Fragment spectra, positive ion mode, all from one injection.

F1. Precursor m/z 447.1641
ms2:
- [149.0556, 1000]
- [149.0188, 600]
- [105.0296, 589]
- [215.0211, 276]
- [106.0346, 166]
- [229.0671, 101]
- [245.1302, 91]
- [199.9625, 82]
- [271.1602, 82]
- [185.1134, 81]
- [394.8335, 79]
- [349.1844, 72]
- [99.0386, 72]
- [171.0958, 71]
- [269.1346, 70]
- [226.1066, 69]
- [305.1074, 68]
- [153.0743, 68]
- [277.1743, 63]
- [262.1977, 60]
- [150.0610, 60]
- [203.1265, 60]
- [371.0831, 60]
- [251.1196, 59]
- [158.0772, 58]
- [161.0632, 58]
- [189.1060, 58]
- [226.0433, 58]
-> Best ion formula, uncertain: C23H27O9+. Another ion of the same compound would help confirm this. Much of the strong signal is not assigned to this ion. Observed at 326 s.

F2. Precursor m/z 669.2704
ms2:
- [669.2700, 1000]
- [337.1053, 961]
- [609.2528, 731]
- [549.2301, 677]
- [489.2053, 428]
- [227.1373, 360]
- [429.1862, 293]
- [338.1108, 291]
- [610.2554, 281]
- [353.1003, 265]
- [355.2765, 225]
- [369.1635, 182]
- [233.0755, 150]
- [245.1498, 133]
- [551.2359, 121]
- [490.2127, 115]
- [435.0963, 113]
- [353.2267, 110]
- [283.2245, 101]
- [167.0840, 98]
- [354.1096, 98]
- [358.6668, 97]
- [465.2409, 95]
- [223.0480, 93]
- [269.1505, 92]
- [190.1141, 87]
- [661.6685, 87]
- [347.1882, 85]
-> Losses from the precursor: C6H12O6 to 489.2053. No confident formula. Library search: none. Observed at 328 s.

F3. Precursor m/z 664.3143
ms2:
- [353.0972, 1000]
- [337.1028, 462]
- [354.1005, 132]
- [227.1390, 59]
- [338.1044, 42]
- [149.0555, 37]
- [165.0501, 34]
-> Best ion formula, uncertain: C30H50NO15+. Another ion of the same compound would help confirm this. Observed at 330 s.

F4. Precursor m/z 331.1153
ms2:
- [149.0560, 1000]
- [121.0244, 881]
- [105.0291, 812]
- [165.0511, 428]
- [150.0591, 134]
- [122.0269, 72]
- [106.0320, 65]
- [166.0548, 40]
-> Best ion formula, uncertain: C18H19O6+. This scan alone may not settle the call. Much of the strong signal is not assigned to this ion. Observed at 331 s.

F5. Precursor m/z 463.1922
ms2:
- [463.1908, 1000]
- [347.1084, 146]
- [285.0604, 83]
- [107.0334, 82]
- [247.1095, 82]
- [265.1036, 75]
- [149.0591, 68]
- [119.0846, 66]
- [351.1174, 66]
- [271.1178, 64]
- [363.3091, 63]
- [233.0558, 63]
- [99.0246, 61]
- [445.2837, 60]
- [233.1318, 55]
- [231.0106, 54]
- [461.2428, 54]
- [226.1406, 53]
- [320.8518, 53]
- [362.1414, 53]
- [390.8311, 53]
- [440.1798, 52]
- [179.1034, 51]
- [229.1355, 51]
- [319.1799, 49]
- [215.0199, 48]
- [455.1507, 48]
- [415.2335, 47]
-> Best ion formula, uncertain: C22H32NaO9+. Observed at 332 s.

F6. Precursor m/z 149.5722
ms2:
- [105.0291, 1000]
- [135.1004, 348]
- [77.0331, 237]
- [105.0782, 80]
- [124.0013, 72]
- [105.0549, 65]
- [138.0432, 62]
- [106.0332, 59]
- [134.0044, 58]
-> No confident formula. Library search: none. Observed at 335 s.

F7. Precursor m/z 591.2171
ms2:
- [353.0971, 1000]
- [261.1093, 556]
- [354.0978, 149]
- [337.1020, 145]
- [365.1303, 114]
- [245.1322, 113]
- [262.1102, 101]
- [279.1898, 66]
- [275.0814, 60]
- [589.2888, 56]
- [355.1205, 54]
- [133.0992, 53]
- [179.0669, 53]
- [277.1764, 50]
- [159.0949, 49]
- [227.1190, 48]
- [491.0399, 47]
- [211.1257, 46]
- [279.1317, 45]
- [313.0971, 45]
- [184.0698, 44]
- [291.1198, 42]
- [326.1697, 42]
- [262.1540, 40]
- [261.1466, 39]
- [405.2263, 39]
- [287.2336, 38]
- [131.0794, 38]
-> Best ion formula, uncertain: C31H36NaO10+. This scan alone may not settle the call. Observed at 337 s.
Fragment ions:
- 179.0669 C8H12NaO3+
- 245.1322 C19H17+
- 261.1093 C13H18NaO4+
- 277.1764 C15H26NaO3+
- 291.1198 C14H20NaO5+
- 337.1020 C18H18NaO5+
- 353.0971 C18H18NaO6+

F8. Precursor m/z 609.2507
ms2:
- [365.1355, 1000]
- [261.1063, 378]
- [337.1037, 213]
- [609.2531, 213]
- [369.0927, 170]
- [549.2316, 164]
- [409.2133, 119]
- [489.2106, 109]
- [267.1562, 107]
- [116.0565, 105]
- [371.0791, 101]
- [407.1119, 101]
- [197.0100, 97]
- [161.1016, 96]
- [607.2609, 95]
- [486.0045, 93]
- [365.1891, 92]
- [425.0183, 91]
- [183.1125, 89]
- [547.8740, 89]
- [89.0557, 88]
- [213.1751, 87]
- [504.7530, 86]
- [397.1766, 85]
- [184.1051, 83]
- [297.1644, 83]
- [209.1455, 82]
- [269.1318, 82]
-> The ion is C28H42NaO13+. This scan alone may not settle the call. Much of the strong signal is not assigned to this ion. Observed at 338 s.

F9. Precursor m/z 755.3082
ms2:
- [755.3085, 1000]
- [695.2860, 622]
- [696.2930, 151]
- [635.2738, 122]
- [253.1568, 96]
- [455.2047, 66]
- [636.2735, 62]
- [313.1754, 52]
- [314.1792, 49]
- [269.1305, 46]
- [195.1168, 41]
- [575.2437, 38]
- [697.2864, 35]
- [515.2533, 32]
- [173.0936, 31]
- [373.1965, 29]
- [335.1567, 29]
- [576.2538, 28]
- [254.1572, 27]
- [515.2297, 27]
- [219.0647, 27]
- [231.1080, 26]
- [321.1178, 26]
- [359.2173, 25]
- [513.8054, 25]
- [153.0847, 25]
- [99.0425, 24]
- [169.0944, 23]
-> Best ion formula, uncertain: C34H52NaO17+. Observed at 341 s.
Fragment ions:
- 173.0936 C10H14NaO+
- 195.1168 C15H15+
- 219.0647 C12H11O4+
- 313.1754 C18H26NaO3+
- 321.1178 C13H21O9+
- 359.2173 C20H32NaO4+
- 373.1965 C20H30NaO5+
- 455.2047 C24H32NaO7+
- 575.2437 C28H40NaO11+
- 695.2860 C32H48NaO15+
- 696.2930 C32H49NaO15+•
- 755.3085 precursor

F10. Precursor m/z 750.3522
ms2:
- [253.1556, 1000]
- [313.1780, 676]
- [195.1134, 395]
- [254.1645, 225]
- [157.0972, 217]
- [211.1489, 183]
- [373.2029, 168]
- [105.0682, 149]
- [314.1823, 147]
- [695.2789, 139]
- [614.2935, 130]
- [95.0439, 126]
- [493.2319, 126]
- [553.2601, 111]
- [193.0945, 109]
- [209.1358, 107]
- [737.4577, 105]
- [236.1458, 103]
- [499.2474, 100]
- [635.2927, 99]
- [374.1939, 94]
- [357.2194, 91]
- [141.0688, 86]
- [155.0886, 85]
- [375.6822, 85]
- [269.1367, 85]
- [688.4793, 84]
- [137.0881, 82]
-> Best ion formula, uncertain: C34H56NO17+. Another ion of the same compound would help confirm this. Much of the strong signal is not assigned to this ion. Observed at 343 s.

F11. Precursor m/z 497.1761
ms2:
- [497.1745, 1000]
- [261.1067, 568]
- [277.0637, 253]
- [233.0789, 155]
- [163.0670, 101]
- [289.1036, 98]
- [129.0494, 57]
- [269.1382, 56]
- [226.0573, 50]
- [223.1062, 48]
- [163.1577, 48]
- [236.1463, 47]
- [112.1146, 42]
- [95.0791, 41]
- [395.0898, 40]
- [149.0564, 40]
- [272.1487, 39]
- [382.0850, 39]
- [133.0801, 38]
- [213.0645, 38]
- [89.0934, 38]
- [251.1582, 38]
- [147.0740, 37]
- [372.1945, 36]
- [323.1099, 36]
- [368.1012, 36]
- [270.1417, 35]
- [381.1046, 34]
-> Best ion formula, uncertain: C25H30NaO9+. This scan alone may not settle the call. Observed at 349 s.

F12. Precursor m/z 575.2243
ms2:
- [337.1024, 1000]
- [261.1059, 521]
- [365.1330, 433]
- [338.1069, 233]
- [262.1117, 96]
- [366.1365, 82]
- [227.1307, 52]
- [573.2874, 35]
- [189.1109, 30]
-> Ion C31H36NaO9+, likely [M+Na]+ of C31H36O9; structure open. Observed at 349 s.
Fragment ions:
- 337.1024 C18H18NaO5+
- 365.1330 C20H22NaO5+

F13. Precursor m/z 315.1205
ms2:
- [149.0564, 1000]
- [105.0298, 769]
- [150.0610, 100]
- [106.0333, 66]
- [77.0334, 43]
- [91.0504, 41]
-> The ion is C18H19O5+. This scan alone may not settle the call. Much of the strong signal is not assigned to this ion. Observed at 350 s.

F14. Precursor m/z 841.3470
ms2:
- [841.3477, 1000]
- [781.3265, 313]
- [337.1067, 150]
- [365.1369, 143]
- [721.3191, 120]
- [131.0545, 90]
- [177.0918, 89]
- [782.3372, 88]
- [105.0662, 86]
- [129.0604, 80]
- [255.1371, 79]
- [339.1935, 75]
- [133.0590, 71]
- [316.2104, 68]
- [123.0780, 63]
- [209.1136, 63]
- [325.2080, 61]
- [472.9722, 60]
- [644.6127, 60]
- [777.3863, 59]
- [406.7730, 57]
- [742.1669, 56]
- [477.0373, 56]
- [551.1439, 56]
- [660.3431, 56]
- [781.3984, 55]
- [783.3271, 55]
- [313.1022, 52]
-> Best ion formula, uncertain: C38H58NaO19+. This scan alone may not settle the call. Observed at 350 s.
Fragment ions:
- 123.0780 C6H12NaO+
- 209.1136 C10H18NaO3+
- 255.1371 C17H19O2+
- 313.1022 C16H18NaO5+
- 337.1067 C20H17O5+
- 365.1369 C22H21O5+
- 660.3431 C34H53NaO11+•
- 782.3372 C38H54O17+•
- 841.3477 precursor

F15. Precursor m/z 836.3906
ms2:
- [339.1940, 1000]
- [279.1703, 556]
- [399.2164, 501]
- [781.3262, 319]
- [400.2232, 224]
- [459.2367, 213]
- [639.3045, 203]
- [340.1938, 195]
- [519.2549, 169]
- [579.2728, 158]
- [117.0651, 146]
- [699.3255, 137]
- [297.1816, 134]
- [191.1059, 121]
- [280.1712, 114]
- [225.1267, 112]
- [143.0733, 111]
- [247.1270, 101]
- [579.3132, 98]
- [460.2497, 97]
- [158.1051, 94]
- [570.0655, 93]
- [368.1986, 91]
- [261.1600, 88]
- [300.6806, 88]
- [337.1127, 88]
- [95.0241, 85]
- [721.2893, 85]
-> Best ion formula, uncertain: C38H62NO19+. Another ion of the same compound would help confirm this. Observed at 352 s.
Fragment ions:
- 143.0733 C10H9N+•
- 191.1059 C12H15O2+
- 225.1267 C16H17O+
- 337.1127 C13H21O10+
- 339.1940 C22H27O3+
- 340.1938 C14H30NO8+
- 368.1986 C26H26NO+
- 399.2164 C24H31O5+
- 400.2232 C24H32O5+•
- 459.2367 C26H35O7+
- 519.2549 C28H39O9+
- 579.3132 C31H47O10+
- 639.3045 C25H51O18+
- 721.2893 C32H49O18+

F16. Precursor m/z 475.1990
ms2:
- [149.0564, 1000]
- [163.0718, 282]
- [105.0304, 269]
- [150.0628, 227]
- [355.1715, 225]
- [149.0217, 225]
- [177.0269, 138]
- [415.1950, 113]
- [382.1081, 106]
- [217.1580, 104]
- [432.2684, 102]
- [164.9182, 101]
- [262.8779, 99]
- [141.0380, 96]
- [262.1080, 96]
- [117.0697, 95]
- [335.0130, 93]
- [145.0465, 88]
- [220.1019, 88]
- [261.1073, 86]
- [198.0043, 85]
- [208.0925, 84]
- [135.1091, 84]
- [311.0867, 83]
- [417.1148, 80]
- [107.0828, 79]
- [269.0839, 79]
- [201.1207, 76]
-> Best ion formula, uncertain: C26H27N4O5+. This scan alone may not settle the call. Observed at 355 s.

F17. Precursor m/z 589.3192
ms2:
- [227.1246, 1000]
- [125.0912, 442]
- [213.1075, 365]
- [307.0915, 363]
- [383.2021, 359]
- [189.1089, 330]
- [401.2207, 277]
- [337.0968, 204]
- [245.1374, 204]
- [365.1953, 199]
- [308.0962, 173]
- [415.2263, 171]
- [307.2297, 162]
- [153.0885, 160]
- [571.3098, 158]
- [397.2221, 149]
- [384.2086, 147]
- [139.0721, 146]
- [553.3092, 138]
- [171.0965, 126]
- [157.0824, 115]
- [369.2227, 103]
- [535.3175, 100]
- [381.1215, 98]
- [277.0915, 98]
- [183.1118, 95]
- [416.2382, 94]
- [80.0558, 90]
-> The ion is C29H49O12+. This scan alone may not settle the call. Much of the strong signal is not assigned to this ion. Observed at 357 s.

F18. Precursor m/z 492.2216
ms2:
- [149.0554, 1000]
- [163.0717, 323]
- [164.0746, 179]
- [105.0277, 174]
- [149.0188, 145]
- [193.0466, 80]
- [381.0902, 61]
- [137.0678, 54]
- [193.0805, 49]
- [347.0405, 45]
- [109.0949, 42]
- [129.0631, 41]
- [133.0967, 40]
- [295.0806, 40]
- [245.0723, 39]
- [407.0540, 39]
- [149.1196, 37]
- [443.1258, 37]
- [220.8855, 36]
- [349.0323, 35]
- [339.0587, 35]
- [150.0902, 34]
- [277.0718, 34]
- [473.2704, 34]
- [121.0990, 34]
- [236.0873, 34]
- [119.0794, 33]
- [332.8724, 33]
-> The ion is C25H34NO9+. This scan alone may not settle the call. Much of the strong signal is not assigned to this ion. Observed at 357 s.

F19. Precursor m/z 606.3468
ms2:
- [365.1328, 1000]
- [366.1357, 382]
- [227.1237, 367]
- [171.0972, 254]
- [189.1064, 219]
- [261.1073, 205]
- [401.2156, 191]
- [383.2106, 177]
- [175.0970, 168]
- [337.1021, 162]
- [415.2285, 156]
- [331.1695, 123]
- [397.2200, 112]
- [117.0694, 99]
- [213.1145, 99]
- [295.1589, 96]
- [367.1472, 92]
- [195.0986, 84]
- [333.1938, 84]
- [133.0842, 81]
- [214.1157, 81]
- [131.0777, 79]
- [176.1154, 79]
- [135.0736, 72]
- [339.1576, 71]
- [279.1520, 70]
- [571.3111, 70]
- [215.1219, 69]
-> The ion is C29H52NO12+. This scan alone may not settle the call. Observed at 357 s.

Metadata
Sample origin: Homo sapiens
Instrument: maXis
Study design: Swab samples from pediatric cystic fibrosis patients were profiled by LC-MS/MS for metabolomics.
Clinical group: pediatric cystic fibrosis
Method: maXis LC-MS/MS
Project: Pediatric CF samples
